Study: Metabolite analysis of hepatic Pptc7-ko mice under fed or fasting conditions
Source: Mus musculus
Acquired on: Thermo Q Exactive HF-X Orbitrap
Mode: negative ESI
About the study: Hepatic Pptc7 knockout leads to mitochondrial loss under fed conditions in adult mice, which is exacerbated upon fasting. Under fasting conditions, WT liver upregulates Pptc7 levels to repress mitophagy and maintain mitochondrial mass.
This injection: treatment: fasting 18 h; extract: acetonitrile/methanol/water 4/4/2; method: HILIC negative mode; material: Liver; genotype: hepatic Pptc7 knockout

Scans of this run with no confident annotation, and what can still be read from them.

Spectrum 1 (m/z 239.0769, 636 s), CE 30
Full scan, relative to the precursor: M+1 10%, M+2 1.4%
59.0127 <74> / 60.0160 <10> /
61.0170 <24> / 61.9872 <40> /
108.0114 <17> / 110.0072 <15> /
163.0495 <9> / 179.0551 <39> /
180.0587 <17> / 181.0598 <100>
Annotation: The ion is C8H15O8-. Much of the strong signal is not assigned to this ion.

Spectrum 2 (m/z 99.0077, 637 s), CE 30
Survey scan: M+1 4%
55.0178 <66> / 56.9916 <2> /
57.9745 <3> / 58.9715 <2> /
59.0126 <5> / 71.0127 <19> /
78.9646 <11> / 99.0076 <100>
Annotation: C4H3O3-; most likely C4H4O3 as [M-H]-. No structure assigned. Confidence 0.80.
Structure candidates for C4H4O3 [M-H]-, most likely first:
  Succinic anhydride, O=C1CCC(=O)O1 (0.17)
  not listed (0.83)
Peaks:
  55.0178: C3H3O- loss of CO2
  71.0127: C3H3O2- loss of CO
  99.0076: C4H3O3- (precursor)

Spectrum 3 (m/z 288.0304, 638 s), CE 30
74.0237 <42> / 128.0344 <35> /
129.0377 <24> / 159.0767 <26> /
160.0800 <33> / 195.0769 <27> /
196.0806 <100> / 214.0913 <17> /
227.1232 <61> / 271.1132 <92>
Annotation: No annotation. The spectrum may be mixed.

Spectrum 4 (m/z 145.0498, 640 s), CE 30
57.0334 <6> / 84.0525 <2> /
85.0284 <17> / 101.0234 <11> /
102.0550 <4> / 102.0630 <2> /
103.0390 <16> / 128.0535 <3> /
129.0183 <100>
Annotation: Tentative composition C6H9O4-. Confidence 0.85. The spectrum may be mixed.
Peaks:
  57.0334: C3H5O- loss of C3H4O3
  85.0284: C4H5O2- loss of C2H4O2
  101.0234: C4H5O3- loss of C2H4O
  103.0390: C4H7O3- loss of C2H2O
  129.0183: C5H5O4- loss of CH4

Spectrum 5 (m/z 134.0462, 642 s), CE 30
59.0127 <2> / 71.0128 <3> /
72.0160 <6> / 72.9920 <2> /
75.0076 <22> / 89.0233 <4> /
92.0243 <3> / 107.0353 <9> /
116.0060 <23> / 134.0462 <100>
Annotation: Tentative composition C5H4N5-. The spectrum may be mixed.

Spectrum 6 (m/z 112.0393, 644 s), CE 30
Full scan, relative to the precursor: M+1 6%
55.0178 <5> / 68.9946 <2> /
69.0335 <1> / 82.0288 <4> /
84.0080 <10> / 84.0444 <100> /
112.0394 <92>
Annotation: C5H6NO2-; most likely C5H7NO2 as [M-H]-. No structure assigned. Confidence 0.83.
Peaks:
  55.0178: C3H3O- loss of C2H3NO
  82.0288: C4H4NO- loss of CH2O
  84.0080: C3H2NO2- loss of C2H4
  84.0444: C4H6NO- loss of CO
  112.0394: C5H6NO2- (precursor)

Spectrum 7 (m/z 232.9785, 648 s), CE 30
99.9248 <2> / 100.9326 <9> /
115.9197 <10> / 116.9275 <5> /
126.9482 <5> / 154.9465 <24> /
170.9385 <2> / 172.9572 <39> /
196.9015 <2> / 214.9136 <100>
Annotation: Reads as inorganic or metal-containing ion. Confidence 0.80. The spectrum may be mixed.

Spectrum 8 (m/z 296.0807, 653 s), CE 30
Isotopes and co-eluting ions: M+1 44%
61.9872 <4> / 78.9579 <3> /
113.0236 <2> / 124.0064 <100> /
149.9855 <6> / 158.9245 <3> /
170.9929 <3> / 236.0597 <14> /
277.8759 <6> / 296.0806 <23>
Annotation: Unassigned.

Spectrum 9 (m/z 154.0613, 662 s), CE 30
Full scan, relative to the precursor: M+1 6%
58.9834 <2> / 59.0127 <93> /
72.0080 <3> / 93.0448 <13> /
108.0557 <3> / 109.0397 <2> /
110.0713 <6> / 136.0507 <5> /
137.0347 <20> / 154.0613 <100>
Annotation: [M-H]- of C6H9N3O2; probably histidine, NC(Cc1c[nH]cn1)C(=O)O or a near isomer. Likely class: Carboxylic acids and derivatives. Confidence 0.80.
Structure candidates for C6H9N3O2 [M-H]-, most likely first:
  histidine, NC(Cc1c[nH]cn1)C(=O)O (0.46)
  not listed (0.54)
Peaks:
  59.0127: C2H3O2- loss of C4H5N3
  93.0448: C5H5N2- loss of CH3NO2
  110.0713: C5H8N3- loss of CO2
  136.0507: C6H6N3O- loss of H2O
  137.0347: C6H5N2O2- loss of NH3
  154.0613: C6H8N3O2- (precursor)

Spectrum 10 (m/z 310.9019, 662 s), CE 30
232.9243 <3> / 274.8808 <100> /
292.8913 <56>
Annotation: Tentative composition C5H5Cl2O9S-. Another ion of the same compound would help confirm this. Confidence 0.68.
Peaks:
  274.8808: C5HCl2O7S- loss of 2 H2O
  292.8913: C5H3Cl2O8S- loss of H2O

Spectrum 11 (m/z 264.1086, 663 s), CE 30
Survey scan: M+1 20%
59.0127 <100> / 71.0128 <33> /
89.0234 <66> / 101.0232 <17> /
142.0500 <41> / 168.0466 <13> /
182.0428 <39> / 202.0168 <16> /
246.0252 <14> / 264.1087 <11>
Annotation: C10H18NO7-; most likely C10H19NO7 as [M-H]-. No structure assigned. Confidence 0.82.
Structure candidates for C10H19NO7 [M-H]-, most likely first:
  CC(OC1OC(C)C(O)C(O)C1O)C(N)C(=O)O (0.27)
  not listed (0.73)
Peaks:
  59.0127: C2H3O2-
  71.0128: C3H3O2-
  89.0234: C3H5O3-
  101.0232: C4H5O3-
  142.0500: C6H8NO3-
  264.1087: C10H18NO7- (precursor)

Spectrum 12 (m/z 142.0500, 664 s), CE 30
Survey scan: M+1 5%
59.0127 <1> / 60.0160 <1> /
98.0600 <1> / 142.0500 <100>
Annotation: C6H8NO3-; most likely C6H9NO3 as [M-H]-. No structure assigned. Confidence 0.75.
Peaks:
  59.0127: C2H3O2- loss of C4H5NO
  98.0600: C5H8NO- loss of CO2
  142.0500: C6H8NO3- (precursor)

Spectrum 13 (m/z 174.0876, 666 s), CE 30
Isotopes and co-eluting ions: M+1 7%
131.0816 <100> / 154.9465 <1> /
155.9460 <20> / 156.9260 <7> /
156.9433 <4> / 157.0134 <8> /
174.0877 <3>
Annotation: Likely Citrulline, NC(=O)NCCCC(N)C(=O)O (C6H13N3O3, [M-H]-). Likely class: Carboxylic acids and derivatives. Confidence 0.74.
Structure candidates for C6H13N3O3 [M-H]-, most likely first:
  Citrulline, NC(=O)NCCCC(N)C(=O)O (0.74)
  not listed (0.26)
Peaks:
  131.0816: C5H11N2O2- loss of HNCO
  174.0877: C6H12N3O3- (precursor)

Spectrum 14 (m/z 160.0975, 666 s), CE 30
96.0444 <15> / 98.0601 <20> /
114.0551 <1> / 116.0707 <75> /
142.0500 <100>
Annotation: Unassigned. The spectrum may be mixed.

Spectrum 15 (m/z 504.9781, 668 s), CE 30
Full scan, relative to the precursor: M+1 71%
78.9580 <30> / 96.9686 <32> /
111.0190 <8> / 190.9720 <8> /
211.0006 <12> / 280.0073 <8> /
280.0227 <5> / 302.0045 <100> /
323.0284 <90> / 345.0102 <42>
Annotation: Reads as inorganic or metal-containing ion. A better scan would help confirm this. Confidence 0.78.

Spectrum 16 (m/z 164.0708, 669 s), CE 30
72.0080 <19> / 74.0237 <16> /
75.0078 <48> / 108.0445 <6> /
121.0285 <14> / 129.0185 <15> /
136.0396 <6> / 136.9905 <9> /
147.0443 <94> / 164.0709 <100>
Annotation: C9H10NO2-; most likely C9H11NO2 as [M-H]-. No structure assigned. Confidence 0.88.
Structure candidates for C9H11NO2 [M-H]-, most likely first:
  Phenylalanine, NC(Cc1ccccc1)C(=O)O (0.23)
  not listed (0.77)
Peaks:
  72.0080: C2H2NO2- loss of C7H8
  74.0237: C2H4NO2- loss of C7H6
  108.0445: C6H6NO- loss of C3H4O
  121.0285: C7H5O2- loss of C2H5N
  136.0396: C7H6NO2- loss of C2H4
  147.0443: C9H7O2- loss of NH3
  164.0709: C9H10NO2- (precursor)

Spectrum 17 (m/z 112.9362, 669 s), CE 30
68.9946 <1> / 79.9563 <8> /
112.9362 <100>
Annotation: Reads as inorganic or metal-containing ion. A better scan would help confirm this. Confidence 0.78.

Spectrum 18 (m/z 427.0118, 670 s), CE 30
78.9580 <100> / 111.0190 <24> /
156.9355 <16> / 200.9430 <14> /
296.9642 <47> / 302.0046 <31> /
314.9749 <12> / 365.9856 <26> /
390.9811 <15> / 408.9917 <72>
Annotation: Reads as inorganic or metal-containing ion. Confidence 0.65. The spectrum may be mixed.

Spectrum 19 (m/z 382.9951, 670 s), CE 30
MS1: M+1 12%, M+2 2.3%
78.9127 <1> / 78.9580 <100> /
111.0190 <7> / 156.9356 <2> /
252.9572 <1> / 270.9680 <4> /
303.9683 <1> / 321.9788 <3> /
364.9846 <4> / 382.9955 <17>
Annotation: Reads as inorganic or metal-containing ion. Confidence 0.80.

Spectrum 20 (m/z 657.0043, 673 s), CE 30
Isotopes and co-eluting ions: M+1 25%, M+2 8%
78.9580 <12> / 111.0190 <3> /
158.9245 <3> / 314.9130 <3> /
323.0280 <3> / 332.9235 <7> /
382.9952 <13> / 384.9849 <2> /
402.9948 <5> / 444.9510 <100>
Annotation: Reads as inorganic or metal-containing ion. Confidence 0.80.

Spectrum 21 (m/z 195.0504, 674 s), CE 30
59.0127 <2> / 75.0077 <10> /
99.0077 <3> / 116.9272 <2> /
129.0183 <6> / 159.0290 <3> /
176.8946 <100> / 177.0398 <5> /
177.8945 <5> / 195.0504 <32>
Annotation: Tentative composition C6H11O7-. The spectrum may be mixed.

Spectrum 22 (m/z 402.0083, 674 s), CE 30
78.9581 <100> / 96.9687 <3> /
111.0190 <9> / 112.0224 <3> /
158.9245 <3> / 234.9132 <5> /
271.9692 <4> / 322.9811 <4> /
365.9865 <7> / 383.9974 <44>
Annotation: Reads as inorganic or metal-containing ion. Confidence 0.80.

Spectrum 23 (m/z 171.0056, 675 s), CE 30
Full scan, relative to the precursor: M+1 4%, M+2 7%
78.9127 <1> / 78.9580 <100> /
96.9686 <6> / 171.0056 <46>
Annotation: Likely Glycerol 3-phosphate, O=P(O)(O)OCC(O)CO (C3H9O6P, [M-H]-). Likely class: Glycerophospholipids. Confidence 0.74.
Structure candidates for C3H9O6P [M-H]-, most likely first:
  Glycerol 3-phosphate, O=P(O)(O)OCC(O)CO (0.74)
  Glycerol 2-phosphate, O=P(O)(O)OC(CO)CO (0.06)
  not listed (0.20)
Peaks:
  78.9580: O3P- metaphosphate
  96.9686: H2O4P- dihydrogen phosphate
  171.0056: C3H8O6P- (precursor)

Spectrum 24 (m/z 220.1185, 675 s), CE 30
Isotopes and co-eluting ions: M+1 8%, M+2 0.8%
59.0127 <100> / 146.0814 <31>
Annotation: Tentative composition C9H18NO5-. Confidence 0.69.
Peaks:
  59.0127: C2H3O2-
  146.0814: C6H12NO3- loss of C3H6O2

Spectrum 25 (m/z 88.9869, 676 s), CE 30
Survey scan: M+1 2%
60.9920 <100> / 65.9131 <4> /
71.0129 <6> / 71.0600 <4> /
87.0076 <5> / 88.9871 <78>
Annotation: Mass differences fit CO to 60.9920.

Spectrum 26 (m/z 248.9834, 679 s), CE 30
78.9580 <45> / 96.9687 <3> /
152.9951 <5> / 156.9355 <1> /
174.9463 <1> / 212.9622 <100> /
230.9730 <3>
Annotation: Reads as inorganic or metal-containing ion. Confidence 0.80.

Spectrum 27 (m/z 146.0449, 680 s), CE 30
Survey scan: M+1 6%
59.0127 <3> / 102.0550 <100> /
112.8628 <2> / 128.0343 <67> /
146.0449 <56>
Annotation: Likely glutamic acid, NC(CCC(=O)O)C(=O)O (C5H9NO4, [M-H]-). Likely class: Carboxylic acids and derivatives. Confidence 0.87.
Structure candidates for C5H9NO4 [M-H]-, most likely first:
  glutamic acid, NC(CCC(=O)O)C(=O)O (0.87)
  not listed (0.13)
Peaks:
  102.0550: C4H8NO2- loss of CO2
  128.0343: C5H6NO3- loss of H2O
  146.0449: C5H8NO4- (precursor)

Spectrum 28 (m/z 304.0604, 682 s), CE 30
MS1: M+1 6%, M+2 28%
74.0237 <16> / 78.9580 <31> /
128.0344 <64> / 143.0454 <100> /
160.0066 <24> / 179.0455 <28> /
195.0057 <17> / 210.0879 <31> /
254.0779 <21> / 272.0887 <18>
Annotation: Tentative composition C10H14N3O6S-. Confidence 0.56.
Peaks:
  74.0237: C2H4NO2-
  128.0344: C5H6NO3-
  143.0454: C5H7N2O3-
  160.0066: C5H6NO3S-
  179.0455: C8H7N2O3-
  195.0057: C4H7N2O5S-
  210.0879: C9H12N3O3- loss of CH2O3S
  254.0779: C10H12N3O5- loss of H2OS

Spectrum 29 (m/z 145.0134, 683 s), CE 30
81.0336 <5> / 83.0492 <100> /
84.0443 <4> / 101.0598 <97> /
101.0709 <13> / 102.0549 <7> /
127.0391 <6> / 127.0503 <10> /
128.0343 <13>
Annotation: The ion is C5H5O5-. Much of the strong signal is not assigned to this ion. The spectrum may be mixed.

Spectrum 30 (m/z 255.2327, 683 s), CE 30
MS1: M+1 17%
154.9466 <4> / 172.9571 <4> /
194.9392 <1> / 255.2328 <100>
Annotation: Tentative composition C16H31O2-.

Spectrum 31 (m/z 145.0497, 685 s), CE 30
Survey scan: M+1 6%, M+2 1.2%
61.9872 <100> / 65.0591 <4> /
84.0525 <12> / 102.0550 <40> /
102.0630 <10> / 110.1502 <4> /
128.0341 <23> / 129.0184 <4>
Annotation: The ion is C6H9O4-. A better scan would help confirm this. Much of the strong signal is not assigned to this ion.

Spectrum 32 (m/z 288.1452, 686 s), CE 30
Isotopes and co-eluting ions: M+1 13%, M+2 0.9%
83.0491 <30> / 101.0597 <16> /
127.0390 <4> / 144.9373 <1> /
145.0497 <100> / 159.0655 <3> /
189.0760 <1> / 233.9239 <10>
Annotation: A weak lead: CAR 6:1;O2, C13H23NO6, [M-H]-. Confidence 0.67.
Peaks:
  83.0491: C5H7O-
  101.0597: C5H9O2-
  145.0497: C6H9O4-

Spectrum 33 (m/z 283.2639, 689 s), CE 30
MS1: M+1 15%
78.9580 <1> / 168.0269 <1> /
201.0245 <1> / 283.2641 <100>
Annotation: The ion is C18H35O2-.

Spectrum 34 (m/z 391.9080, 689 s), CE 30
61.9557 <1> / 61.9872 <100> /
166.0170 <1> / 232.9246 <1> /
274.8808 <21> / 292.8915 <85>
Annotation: Reads as inorganic or metal-containing ion. Confidence 0.80.
